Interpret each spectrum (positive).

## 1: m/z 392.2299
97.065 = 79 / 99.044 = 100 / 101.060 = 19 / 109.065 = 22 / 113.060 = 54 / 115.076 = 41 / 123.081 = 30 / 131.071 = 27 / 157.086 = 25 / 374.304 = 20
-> Best ion formula, uncertain: C18H34NO8+. It comes off at 6.0 min.
Peak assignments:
- 97.065: C6H9O+
- 99.044: C5H7O2+
- 101.060: C5H9O2+
- 109.065: C7H9O+
- 113.060: C6H9O2+
- 115.076: C6H11O2+
- 123.081: C8H11O+
- 131.071: C6H11O3+
- 157.086: C8H13O3+

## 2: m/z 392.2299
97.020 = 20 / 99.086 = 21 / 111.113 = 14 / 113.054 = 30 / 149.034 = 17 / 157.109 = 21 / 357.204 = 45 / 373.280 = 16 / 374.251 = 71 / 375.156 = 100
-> Small ions: 157.109 C6H13N4O+, 149.034 C7H5N2O2+. No confident formula. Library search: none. It comes off at 6.0 min.

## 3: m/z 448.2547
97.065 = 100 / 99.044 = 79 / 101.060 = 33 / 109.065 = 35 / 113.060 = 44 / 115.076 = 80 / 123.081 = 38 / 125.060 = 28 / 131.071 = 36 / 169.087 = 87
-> Best ion formula, uncertain: C21H38NO9+. It comes off at 6.1 min.
Peak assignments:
- 97.065: C6H9O+
- 99.044: C5H7O2+
- 101.060: C5H9O2+
- 109.065: C7H9O+
- 113.060: C6H9O2+
- 115.076: C6H11O2+
- 123.081: C8H11O+
- 125.060: C7H9O2+
- 131.071: C6H11O3+
- 169.087: C9H13O3+

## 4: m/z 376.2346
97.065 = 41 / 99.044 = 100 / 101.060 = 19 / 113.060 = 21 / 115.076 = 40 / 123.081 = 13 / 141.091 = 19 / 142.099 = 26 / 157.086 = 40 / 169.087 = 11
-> Best ion formula, uncertain: C18H34NO7+. This scan alone may not settle the call. It comes off at 6.1 min.
Peak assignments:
- 97.065: C6H9O+
- 99.044: C5H7O2+
- 101.060: C5H9O2+
- 113.060: C6H9O2+
- 115.076: C6H11O2+
- 123.081: C8H11O+
- 141.091: C8H13O2+
- 157.086: C8H13O3+
- 169.087: C9H13O3+

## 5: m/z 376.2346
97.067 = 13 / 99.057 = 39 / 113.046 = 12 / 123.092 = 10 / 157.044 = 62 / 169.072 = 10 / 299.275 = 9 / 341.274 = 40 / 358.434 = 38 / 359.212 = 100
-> Best ion formula, uncertain: C18H34NO7+. This scan alone may not settle the call. Much of the strong signal is not assigned to this ion. It comes off at 6.1 min.

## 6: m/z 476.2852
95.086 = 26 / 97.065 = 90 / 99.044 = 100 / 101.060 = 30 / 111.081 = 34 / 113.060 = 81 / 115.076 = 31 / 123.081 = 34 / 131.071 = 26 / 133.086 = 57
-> Best ion formula, uncertain: C23H42NO9+. This scan alone may not settle the call. It comes off at 6.1 min.
Peak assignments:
- 95.086: C7H11+
- 97.065: C6H9O+
- 99.044: C5H7O2+
- 101.060: C5H9O2+
- 111.081: C7H11O+
- 113.060: C6H9O2+
- 115.076: C6H11O2+
- 123.081: C8H11O+
- 131.071: C6H11O3+
- 133.086: C6H13O3+

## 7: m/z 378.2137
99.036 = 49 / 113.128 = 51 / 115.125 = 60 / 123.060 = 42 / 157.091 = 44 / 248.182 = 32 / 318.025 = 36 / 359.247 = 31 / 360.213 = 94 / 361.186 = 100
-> Neutral losses: NH3 to 361.186. No confident formula. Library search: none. It comes off at 6.2 min.

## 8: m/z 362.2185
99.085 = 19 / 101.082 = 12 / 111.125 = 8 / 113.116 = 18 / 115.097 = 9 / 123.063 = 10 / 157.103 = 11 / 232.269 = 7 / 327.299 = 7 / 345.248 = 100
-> The ion is C17H32NO7+. This scan alone may not settle the call. Much of the strong signal is not assigned to this ion. It comes off at 6.2 min.

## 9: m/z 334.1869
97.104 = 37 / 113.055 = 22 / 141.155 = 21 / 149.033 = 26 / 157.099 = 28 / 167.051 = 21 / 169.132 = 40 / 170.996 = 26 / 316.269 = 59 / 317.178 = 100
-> The ion is C15H28NO7+. This scan alone may not settle the call. Much of the strong signal is not assigned to this ion. It comes off at 6.2 min.

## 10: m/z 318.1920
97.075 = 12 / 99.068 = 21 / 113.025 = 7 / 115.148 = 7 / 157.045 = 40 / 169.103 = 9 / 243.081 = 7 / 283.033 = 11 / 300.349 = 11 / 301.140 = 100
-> The ion is C15H28NO6+. This scan alone may not settle the call. Much of the strong signal is not assigned to this ion. It comes off at 6.2 min.

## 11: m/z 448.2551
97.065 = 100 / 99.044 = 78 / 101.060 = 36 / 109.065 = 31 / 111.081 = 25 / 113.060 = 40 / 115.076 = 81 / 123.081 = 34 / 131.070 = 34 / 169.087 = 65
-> Best ion formula, uncertain: C21H38NO9+. It comes off at 6.2 min.
Peak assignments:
- 97.065: C6H9O+
- 99.044: C5H7O2+
- 101.060: C5H9O2+
- 109.065: C7H9O+
- 111.081: C7H11O+
- 113.060: C6H9O2+
- 115.076: C6H11O2+
- 123.081: C8H11O+
- 131.070: C6H11O3+
- 169.087: C9H13O3+

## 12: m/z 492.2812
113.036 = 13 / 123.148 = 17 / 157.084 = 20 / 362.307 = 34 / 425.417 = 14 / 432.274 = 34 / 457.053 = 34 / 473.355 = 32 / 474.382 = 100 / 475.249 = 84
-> The ion is C23H42NO10+. This scan alone may not settle the call. It comes off at 6.3 min.

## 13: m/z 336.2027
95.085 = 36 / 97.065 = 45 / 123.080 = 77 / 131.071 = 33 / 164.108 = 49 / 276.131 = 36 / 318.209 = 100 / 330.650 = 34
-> The ion is C15H30NO7+. This ion alone may not settle the call. It comes off at 6.3 min.

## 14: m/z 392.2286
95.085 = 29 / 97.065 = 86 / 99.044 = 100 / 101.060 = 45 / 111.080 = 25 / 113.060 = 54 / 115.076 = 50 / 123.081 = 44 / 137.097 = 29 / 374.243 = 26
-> Best ion formula, uncertain: C18H34NO8+. It comes off at 6.3 min.
Peak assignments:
- 95.085: C7H11+
- 97.065: C6H9O+
- 99.044: C5H7O2+
- 101.060: C5H9O2+
- 111.080: C7H11O+
- 113.060: C6H9O2+
- 115.076: C6H11O2+
- 123.081: C8H11O+
- 137.097: C9H13O+

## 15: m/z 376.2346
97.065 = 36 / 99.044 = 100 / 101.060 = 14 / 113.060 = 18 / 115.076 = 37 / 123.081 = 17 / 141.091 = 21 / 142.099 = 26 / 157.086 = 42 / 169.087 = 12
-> Small ions: 157.086 C8H13O3+, 141.091 C8H13O2+, 123.081 C8H11O+, 115.076 C6H11O2+, 113.060 C6H9O2+, 101.060 C5H9O2+, 99.044 C5H7O2+, 97.065 C6H9O+. Ranked ion formulas (unconfirmed): C18H34NO7+ (score 0.38, explains 86%). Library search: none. It comes off at 6.3 min.

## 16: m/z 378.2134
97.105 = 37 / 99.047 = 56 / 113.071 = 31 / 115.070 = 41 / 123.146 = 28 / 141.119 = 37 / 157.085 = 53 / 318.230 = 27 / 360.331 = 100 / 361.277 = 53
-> Small ions: 113.071 C5H9N2O+. No confident formula. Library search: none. It comes off at 6.4 min.

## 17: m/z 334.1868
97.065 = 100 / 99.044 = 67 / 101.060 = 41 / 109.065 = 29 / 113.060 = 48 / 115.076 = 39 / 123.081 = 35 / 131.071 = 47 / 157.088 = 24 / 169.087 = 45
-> The ion is C15H28NO7+. This scan alone may not settle the call. It comes off at 6.4 min.
Peak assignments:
- 97.065: C6H9O+
- 99.044: C5H7O2+
- 101.060: C5H9O2+
- 109.065: C7H9O+
- 113.060: C6H9O2+
- 115.076: C6H11O2+
- 123.081: C8H11O+
- 131.071: C6H11O3+
- 169.087: C9H13O3+ (loss of C6H15NO4)

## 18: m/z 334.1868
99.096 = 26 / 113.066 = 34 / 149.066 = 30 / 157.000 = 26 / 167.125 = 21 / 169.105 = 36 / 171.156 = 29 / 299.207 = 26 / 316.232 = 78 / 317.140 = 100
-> The ion is C15H28NO7+. This scan alone may not settle the call. Much of the strong signal is not assigned to this ion. It comes off at 6.4 min.

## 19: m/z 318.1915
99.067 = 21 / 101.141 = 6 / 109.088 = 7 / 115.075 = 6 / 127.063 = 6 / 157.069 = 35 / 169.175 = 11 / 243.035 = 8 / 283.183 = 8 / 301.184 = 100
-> The ion is C15H28NO6+. This scan alone may not settle the call. Much of the strong signal is not assigned to this ion. It comes off at 6.4 min.

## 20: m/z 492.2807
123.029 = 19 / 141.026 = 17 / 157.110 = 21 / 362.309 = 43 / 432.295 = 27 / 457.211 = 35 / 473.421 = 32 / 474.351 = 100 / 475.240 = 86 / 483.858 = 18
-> The ion is C23H42NO10+. This scan alone may not settle the call. It comes off at 6.5 min.

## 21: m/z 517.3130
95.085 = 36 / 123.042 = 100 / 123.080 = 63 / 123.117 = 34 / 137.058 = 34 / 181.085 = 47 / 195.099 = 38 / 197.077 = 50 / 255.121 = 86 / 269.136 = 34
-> Best ion formula, uncertain: C25H45N2O9+. This ion alone may not settle the call. It comes off at 6.5 min.
Peak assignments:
- 95.085: C7H11+
- 123.080: C8H11O+
- 123.117: C9H15+
- 195.099: C6H15N2O5+
- 197.077: C5H13N2O6+
- 269.136: C9H21N2O7+

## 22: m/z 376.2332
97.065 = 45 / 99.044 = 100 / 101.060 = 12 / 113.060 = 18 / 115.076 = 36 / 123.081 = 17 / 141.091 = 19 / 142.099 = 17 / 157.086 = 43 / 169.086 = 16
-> Ranked ion formulas (unconfirmed): C18H34NO7+ (score 0.64, explains 100%). Under C18H34NO7+: peaks explained: 169.086 C9H13O3+, 157.086 C8H13O3+, 141.091 C8H13O2+, 123.081 C8H11O+, 115.076 C6H11O2+, 113.060 C6H9O2+, 101.060 C5H9O2+, 99.044 C5H7O2+, 97.065 C6H9O+. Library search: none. It comes off at 6.5 min.

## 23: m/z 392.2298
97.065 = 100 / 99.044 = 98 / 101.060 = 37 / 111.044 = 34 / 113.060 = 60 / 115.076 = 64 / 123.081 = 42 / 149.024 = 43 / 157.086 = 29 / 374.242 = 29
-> Best ion formula, uncertain: C18H34NO8+. It comes off at 6.5 min.
Peak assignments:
- 97.065: C6H9O+
- 99.044: C5H7O2+
- 101.060: C5H9O2+
- 111.044: C6H7O2+
- 113.060: C6H9O2+
- 115.076: C6H11O2+
- 123.081: C8H11O+
- 149.024: C8H5O3+
- 157.086: C8H13O3+

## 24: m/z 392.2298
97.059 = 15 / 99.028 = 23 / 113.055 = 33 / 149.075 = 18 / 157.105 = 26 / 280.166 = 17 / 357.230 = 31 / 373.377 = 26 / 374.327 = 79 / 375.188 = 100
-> Best ion formula, uncertain: C18H34NO8+. This scan alone may not settle the call. It comes off at 6.5 min.

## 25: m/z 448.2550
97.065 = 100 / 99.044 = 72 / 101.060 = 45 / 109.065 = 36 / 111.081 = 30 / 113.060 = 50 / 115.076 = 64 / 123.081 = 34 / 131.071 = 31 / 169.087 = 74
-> Best ion formula, uncertain: C21H38NO9+. It comes off at 6.5 min.
Peak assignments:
- 97.065: C6H9O+
- 99.044: C5H7O2+
- 101.060: C5H9O2+
- 109.065: C7H9O+
- 111.081: C7H11O+
- 113.060: C6H9O2+
- 115.076: C6H11O2+
- 123.081: C8H11O+
- 131.071: C6H11O3+
- 169.087: C9H13O3+

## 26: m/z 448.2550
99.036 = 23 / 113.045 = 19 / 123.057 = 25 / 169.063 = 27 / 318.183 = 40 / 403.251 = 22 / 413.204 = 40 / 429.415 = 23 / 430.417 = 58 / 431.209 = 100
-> No confident formula. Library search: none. It comes off at 6.6 min.

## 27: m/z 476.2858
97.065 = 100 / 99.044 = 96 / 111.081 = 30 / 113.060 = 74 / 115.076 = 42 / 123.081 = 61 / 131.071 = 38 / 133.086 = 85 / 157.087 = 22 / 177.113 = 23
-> Best ion formula, uncertain: C23H42NO9+. This scan alone may not settle the call. It comes off at 6.6 min.
Peak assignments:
- 97.065: C6H9O+
- 99.044: C5H7O2+
- 111.081: C7H11O+
- 113.060: C6H9O2+
- 115.076: C6H11O2+
- 123.081: C8H11O+
- 131.071: C6H11O3+
- 133.086: C6H13O3+
- 157.087: C8H13O3+
- 177.113: C8H17O4+

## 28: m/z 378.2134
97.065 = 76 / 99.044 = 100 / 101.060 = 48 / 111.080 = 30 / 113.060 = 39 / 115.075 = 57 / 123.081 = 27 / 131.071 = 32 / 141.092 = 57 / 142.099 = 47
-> Best ion formula, uncertain: C17H32NO8+. The call may need more than this one scan. It comes off at 6.6 min.
Peak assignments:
- 97.065: C6H9O+
- 99.044: C5H7O2+
- 101.060: C5H9O2+
- 111.080: C7H11O+
- 113.060: C6H9O2+
- 115.075: C6H11O2+
- 123.081: C8H11O+
- 131.071: C6H11O3+
- 141.092: C8H13O2+

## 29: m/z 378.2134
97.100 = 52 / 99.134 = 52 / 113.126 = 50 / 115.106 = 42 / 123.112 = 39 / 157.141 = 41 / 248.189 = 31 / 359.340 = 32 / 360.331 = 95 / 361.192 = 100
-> No confident formula. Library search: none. It comes off at 6.6 min.

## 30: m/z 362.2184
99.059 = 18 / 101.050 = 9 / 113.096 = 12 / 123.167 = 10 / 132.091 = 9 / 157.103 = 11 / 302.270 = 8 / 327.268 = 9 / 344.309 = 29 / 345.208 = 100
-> The ion is C17H32NO7+. This scan alone may not settle the call. Much of the strong signal is not assigned to this ion. It comes off at 6.6 min.

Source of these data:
Mass spectrometer: LTQ Velos ETD
Method: LC-MS/MS lipidomics positive mode
Run type: blank
Dataset: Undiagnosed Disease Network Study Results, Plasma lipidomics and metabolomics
